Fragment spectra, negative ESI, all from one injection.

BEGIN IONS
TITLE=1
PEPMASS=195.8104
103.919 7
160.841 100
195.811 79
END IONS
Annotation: Likely inorganic or metal-containing ion. Confidence 0.80. Elutes at 11 s. CE 30.

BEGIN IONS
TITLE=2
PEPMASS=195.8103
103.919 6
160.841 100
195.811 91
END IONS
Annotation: Likely inorganic or metal-containing ion. Confidence 0.80. Elutes at 14 s. CE 30.

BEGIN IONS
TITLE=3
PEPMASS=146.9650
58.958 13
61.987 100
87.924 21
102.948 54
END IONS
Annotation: Likely inorganic or metal-containing ion. Confidence 0.80. The spectrum may be mixed. Elutes at 13 s. CE 30.

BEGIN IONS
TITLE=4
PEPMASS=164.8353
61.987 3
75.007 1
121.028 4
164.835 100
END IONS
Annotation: Likely inorganic or metal-containing ion. This scan alone may not settle the call. Confidence 0.78. Elutes at 13 s. CE 30.

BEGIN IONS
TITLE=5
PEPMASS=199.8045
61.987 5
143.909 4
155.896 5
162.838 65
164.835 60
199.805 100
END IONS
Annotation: Likely inorganic or metal-containing ion. This scan alone may not settle the call. Confidence 0.78. Elutes at 14 s. CE 30.

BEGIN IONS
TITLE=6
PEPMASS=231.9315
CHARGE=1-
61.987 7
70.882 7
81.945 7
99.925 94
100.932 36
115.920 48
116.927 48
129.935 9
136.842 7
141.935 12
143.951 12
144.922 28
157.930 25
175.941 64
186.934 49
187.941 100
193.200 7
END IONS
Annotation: Likely inorganic or metal-containing ion. Confidence 0.80. Elutes at 11 s. CE 30.

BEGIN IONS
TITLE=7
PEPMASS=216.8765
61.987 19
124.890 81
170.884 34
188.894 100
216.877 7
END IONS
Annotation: Likely inorganic or metal-containing ion. Confidence 0.80. Elutes at 10 s. CE 30.

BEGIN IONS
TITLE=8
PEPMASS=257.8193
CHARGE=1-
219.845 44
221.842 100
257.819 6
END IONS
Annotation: Likely inorganic or metal-containing ion. This scan alone may not settle the call. Confidence 0.78. Elutes at 13 s. CE 30.

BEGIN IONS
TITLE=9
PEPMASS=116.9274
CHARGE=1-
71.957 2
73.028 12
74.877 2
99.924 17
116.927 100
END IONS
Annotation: Likely inorganic or metal-containing ion. This scan alone may not settle the call. Confidence 0.78. Elutes at 10 s. CE 30.

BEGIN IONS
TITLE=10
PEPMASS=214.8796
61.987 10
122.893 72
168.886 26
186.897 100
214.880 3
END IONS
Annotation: Likely inorganic or metal-containing ion. Confidence 0.80. Elutes at 12 s. CE 30.

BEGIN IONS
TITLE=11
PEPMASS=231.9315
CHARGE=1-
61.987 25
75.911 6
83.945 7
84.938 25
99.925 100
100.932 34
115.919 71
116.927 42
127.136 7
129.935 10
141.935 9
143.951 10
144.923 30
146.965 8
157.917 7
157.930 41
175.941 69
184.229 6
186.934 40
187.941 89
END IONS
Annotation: Likely inorganic or metal-containing ion. Confidence 0.80. Elutes at 14 s. CE 30.

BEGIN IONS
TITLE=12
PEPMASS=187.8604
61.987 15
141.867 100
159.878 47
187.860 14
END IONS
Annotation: Likely inorganic or metal-containing ion. Confidence 0.80. Elutes at 11 s. CE 30.

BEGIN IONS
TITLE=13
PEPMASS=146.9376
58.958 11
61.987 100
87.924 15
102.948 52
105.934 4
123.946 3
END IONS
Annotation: Likely inorganic or metal-containing ion. Confidence 0.80. Elutes at 12 s. CE 30.

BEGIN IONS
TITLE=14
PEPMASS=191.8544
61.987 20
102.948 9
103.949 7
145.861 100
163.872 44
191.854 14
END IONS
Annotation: Likely inorganic or metal-containing ion. Confidence 0.80. Elutes at 11 s. CE 30.

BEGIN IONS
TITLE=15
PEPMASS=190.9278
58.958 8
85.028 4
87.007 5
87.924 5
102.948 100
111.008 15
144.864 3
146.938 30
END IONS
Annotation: Likely inorganic or metal-containing ion. Confidence 0.80. Elutes at 12 s. CE 30.

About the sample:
Organism or sample type: Arabidopsis thaliana
Instrument: Thermo Q Exactive HF hybrid Orbitrap
Method: HILIC amide, negative mode
Material: plant tissue
Title: Arabidopsis Nit1 knockout metabolomics
